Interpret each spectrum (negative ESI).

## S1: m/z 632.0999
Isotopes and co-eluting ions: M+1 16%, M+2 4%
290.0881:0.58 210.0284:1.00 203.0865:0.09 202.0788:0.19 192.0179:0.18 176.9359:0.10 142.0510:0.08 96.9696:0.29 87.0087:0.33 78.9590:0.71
No confident formula. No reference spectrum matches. Observed at 5.4 min. Energy setting: 30.

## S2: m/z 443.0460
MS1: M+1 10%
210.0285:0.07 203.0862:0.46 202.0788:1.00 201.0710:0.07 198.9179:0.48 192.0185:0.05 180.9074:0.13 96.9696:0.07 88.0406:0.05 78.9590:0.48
Reads as copper adduct ion (CuC12H23NO11Na-). (p = 0.53). Observed at 5.4 min. Energy setting: 30.

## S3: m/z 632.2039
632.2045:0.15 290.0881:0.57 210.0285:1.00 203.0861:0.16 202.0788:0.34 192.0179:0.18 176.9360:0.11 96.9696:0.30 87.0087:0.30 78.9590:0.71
Tentative composition C23H38NO19-. Some main peaks are unassigned, so the spectrum may be mixed. The spectrum may be mixed. Observed at 5.4 min. Energy setting: 30.

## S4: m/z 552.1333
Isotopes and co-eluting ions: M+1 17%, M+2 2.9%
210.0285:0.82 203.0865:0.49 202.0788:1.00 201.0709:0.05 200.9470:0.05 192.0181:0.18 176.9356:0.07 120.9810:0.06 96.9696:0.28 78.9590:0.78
No confident formula. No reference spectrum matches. Observed at 5.4 min. Energy setting: 30.

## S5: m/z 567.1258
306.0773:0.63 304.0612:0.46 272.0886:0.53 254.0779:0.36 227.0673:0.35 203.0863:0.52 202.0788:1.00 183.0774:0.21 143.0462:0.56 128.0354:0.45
No confident formula. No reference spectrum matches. Observed at 5.4 min. Energy setting: 30.

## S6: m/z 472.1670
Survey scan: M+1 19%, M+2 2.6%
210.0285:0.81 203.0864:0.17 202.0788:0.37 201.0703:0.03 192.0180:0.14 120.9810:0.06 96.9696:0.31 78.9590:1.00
Ranked ion formulas (unconfirmed): C20H31N3O6PS-, score 0.82. The first would be C20H32N3O6PS as [M-H]-. Assuming C20H31N3O6PS-: fragments: 210.0285 C4H9N3O5P-, 192.0180 C4H7N3O4P-, 96.9696 H2O4P-, 78.9590 O3P-. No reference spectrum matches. Observed at 5.4 min. Energy setting: 30.

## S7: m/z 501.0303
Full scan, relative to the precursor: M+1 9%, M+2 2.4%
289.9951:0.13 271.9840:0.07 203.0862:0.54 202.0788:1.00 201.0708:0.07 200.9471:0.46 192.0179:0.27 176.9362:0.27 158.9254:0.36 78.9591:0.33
Reads as copper adduct ion (CuC11H23N4O12Cl-). (p = 0.56). Observed at 5.4 min. Energy setting: 30.

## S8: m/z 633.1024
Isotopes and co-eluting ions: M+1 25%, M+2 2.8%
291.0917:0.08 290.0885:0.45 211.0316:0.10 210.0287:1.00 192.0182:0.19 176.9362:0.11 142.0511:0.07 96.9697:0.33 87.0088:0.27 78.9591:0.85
No confident formula. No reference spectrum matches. Observed at 5.4 min. Energy setting: 30.

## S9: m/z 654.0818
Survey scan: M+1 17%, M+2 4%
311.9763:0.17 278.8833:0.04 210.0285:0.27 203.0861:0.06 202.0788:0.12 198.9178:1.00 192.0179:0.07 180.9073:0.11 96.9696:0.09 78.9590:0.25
Reads as inorganic or metal-containing ion. (p = 0.80). Observed at 5.4 min. Energy setting: 30.

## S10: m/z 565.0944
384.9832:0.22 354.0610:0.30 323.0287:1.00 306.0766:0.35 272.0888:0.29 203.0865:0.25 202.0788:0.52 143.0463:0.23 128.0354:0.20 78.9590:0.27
Ranked ion formulas (unconfirmed): C15H27N4O15P2-, score 0.98. The first would be C15H28N4O15P2 as [M-H]-. Assuming C15H27N4O15P2-: main product ions: 384.9832 C9H11N2O11P2-, 323.0287 C9H12N2O9P-, 306.0766 C10H18N3O4P2-, 272.0888 C10H14N3O6-, 143.0463 C5H7N2O3-, 128.0354 C5H6NO3-, 78.9590 O3P-. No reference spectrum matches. The spectrum may be mixed. Observed at 5.4 min. Energy setting: 30.

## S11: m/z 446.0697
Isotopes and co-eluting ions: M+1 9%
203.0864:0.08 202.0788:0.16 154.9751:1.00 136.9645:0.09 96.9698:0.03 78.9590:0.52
Reads as inorganic or metal-containing ion. (p = 0.65). Observed at 5.5 min. Energy setting: 30.

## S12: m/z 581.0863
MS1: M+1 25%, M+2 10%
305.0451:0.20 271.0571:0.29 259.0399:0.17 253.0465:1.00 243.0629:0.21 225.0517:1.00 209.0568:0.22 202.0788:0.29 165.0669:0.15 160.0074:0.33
Ranked ion formulas (unconfirmed): C27H21N2O11S-, score 0.23. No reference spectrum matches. Observed at 5.5 min. Energy setting: 30.

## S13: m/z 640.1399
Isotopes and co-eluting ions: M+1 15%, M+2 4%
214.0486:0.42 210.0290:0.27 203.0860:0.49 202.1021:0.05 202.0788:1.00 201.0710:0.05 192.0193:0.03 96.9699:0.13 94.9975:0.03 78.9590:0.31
Ranked ion formulas (unconfirmed): C22H31N3O17P-, score 0.12. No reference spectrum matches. Observed at 5.5 min. Energy setting: 30.

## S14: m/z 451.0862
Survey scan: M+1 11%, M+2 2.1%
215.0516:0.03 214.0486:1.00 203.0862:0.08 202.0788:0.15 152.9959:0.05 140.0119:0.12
Tentative composition C10H26N2NaO12P2-. This ion alone may not settle the call. (p = 0.76). Observed at 5.5 min. Energy setting: 30.

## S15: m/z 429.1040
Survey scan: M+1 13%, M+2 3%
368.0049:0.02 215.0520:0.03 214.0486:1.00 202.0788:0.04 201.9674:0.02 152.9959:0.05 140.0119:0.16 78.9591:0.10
Tentative composition C10H27N2O12P2-. (p = 0.78). Observed at 5.5 min. Energy setting: 30.
Fragment ions: 78.9591 = O3P-; 140.0119 = C2H7NO4P-; 152.9959 = C3H6O5P-; 214.0486 = C5H13NO6P-

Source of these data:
Instrument: Thermo Orbitrap Exploris 120
Run type: pooled QC
Sample: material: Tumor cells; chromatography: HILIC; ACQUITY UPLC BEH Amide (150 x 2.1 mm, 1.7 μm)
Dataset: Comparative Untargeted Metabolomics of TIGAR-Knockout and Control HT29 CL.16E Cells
